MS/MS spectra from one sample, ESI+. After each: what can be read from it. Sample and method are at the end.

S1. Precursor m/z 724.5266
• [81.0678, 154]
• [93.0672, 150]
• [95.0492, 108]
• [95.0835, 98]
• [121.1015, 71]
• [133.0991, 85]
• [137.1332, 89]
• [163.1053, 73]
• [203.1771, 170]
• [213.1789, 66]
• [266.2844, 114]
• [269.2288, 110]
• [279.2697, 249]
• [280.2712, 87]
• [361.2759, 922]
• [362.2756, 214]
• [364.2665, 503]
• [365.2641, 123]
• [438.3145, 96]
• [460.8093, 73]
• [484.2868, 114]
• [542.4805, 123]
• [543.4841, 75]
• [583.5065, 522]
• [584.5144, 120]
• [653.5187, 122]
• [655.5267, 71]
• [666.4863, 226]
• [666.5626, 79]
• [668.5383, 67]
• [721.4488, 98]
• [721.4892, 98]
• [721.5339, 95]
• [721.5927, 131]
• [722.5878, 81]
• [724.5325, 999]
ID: Losses from the precursor: C2H8NO4P to 583.5065. By mass alone: 95.0492 C6H7O+. Formula: undetermined. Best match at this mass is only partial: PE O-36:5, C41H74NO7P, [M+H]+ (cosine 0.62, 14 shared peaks). RT = 13.8 min

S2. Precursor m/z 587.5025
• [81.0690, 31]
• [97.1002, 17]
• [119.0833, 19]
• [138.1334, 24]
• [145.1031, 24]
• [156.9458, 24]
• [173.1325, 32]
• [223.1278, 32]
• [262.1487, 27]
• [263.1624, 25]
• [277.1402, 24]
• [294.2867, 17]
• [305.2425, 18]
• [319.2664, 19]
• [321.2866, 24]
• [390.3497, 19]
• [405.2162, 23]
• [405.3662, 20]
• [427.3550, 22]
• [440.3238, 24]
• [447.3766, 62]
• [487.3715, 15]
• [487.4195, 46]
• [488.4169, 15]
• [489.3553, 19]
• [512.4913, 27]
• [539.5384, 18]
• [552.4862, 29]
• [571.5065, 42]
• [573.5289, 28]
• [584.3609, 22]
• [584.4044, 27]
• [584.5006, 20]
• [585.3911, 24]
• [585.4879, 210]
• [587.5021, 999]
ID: Best ion formula, uncertain: C38H67O4+. A better scan would help confirm this. RT = 14.5 min

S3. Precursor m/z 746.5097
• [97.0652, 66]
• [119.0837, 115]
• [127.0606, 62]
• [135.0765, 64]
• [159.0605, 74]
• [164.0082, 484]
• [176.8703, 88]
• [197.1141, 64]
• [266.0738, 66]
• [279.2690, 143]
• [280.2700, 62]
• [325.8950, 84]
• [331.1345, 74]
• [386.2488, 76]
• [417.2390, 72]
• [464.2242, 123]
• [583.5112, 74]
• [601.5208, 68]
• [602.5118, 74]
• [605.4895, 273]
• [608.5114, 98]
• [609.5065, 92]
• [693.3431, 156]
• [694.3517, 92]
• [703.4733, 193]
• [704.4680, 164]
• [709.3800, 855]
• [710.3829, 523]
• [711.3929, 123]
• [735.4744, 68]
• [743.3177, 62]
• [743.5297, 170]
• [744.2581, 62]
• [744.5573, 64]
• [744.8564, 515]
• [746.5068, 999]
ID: Best ion formula, uncertain: C41H74NNaO7P+. RT = 13.8 min

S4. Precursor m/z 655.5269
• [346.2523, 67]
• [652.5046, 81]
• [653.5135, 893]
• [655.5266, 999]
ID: Best ion formula, uncertain: C42H71O5+. A better scan would help confirm this. RT = 13.8 min

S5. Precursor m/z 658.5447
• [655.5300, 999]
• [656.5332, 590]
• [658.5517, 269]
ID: Best ion formula, uncertain: C40H74NaO5+. What was isolated is the M+1 isotope of that ion. RT = 14.4 min

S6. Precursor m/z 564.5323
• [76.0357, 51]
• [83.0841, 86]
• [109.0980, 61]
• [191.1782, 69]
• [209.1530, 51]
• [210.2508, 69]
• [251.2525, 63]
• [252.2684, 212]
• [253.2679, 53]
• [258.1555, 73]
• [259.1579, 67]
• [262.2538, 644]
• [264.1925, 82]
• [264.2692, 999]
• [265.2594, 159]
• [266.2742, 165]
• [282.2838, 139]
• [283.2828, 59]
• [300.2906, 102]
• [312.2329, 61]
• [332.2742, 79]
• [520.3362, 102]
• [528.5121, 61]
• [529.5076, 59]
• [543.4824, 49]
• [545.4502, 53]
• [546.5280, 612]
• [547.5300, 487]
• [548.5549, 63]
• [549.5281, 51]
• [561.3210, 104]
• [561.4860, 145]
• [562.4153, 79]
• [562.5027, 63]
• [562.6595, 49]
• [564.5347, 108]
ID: Best ion formula, uncertain: C36H70NO3+. A better scan would help confirm this. RT = 14.0 min

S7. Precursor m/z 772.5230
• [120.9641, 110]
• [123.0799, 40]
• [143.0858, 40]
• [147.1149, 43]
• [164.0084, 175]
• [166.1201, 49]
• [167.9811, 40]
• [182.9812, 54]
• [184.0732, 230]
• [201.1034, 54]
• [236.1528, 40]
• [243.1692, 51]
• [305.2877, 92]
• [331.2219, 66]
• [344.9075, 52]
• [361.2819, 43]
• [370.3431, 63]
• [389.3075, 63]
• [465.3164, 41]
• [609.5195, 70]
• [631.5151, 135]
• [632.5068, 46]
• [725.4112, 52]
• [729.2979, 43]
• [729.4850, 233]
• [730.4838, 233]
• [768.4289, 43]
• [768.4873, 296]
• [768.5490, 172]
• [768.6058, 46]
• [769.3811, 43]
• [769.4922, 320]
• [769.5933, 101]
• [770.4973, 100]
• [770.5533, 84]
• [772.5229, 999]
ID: Best ion formula, uncertain: C43H76NNaO7P+. A better scan would help confirm this. RT = 14.1 min

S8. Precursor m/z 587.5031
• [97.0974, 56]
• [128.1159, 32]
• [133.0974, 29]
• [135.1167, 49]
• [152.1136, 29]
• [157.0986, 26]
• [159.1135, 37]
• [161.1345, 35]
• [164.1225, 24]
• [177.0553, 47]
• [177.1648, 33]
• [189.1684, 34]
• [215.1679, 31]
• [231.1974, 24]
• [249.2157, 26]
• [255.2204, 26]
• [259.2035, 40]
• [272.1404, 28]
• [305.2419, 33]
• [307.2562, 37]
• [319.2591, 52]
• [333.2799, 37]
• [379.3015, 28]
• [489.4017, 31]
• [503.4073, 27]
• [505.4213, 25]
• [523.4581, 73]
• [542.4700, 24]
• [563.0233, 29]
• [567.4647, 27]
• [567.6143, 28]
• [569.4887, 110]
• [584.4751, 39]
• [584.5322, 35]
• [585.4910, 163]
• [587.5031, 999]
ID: Best ion formula, uncertain: C38H67O4+. RT = 13.7 min

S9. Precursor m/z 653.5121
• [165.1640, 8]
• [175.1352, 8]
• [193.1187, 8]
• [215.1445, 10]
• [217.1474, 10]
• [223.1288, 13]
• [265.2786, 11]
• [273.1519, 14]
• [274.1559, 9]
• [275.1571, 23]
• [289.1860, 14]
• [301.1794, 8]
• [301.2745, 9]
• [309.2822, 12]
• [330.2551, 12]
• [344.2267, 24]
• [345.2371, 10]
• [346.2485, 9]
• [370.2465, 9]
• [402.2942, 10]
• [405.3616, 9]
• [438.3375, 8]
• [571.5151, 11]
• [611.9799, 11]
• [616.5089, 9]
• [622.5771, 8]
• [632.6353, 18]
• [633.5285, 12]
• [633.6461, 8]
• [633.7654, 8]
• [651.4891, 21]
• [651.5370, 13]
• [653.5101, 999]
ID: Best ion formula, uncertain: C40H70NaO5+. Another ion of the same compound would help confirm this. RT = 14.5 min

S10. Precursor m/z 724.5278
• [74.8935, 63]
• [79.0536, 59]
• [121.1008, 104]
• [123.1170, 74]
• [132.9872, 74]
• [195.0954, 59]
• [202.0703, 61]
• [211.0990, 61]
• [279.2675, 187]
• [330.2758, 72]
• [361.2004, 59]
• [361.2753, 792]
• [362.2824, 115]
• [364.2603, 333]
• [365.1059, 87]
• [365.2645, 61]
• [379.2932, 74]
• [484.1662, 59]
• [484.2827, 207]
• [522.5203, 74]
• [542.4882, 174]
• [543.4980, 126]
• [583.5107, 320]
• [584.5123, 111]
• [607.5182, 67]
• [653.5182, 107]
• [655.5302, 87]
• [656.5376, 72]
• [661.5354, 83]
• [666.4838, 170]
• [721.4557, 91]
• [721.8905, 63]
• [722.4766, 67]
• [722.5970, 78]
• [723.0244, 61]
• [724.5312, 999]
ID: By mass alone: 123.1170 C9H15+, 121.1008 C9H13+, 79.0536 C6H7+. Formula: undetermined. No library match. RT = 14.3 min

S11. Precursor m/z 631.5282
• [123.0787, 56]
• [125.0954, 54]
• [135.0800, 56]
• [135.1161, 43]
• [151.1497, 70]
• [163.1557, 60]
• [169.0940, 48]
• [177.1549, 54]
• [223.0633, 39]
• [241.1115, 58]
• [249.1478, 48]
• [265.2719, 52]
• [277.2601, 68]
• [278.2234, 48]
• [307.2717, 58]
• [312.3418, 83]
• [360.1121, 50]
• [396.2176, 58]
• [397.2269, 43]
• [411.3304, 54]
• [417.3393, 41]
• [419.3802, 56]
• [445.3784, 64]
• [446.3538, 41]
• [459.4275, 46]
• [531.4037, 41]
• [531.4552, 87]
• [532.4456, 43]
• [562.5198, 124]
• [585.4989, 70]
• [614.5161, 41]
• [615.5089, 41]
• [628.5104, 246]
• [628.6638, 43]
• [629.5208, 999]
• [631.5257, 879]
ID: Best ion formula, uncertain: C40H71O5+. A better scan would help confirm this. RT = 14.3 min

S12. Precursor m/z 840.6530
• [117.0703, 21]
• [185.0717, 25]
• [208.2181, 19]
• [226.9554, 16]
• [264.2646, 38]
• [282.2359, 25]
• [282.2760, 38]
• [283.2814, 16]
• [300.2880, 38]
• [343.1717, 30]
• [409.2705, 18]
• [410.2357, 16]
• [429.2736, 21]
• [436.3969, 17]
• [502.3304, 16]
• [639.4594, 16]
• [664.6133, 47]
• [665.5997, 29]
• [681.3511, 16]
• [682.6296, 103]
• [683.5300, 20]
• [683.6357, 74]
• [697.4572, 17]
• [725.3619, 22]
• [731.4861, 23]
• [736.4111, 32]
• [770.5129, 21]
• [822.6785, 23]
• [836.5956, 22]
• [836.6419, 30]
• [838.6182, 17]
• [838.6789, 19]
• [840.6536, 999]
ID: Best ion formula, uncertain: C48H90NO10+. A better scan would help confirm this. RT = 14.4 min

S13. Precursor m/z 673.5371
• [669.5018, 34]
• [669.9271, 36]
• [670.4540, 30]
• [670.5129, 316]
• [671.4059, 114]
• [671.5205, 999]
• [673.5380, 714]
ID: Best ion formula, uncertain: C42H73O6+. A better scan would help confirm this. RT = 13.7 min

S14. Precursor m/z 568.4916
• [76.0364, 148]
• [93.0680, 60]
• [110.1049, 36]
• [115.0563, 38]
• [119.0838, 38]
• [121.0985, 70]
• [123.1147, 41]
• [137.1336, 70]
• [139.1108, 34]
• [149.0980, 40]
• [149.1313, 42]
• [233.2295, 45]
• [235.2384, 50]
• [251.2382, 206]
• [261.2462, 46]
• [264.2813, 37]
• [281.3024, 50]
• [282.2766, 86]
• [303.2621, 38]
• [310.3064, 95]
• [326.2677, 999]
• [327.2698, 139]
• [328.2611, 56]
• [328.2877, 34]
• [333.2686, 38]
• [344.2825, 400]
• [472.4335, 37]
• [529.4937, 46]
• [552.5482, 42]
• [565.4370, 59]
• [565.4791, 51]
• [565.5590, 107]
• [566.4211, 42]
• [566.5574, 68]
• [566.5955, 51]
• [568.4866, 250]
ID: The ion is C34H66NO5+. A better scan would help confirm this. RT = 13.7 min

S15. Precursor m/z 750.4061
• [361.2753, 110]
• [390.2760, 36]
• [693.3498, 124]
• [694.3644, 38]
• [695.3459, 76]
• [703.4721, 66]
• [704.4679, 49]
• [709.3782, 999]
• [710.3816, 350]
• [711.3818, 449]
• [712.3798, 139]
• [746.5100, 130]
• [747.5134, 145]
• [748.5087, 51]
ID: Tentative formulas, best first: C39H60NO13+, score 0.40. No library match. RT = 14.1 min

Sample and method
Organism: Mus musculus
MS platform: maXis
Preparation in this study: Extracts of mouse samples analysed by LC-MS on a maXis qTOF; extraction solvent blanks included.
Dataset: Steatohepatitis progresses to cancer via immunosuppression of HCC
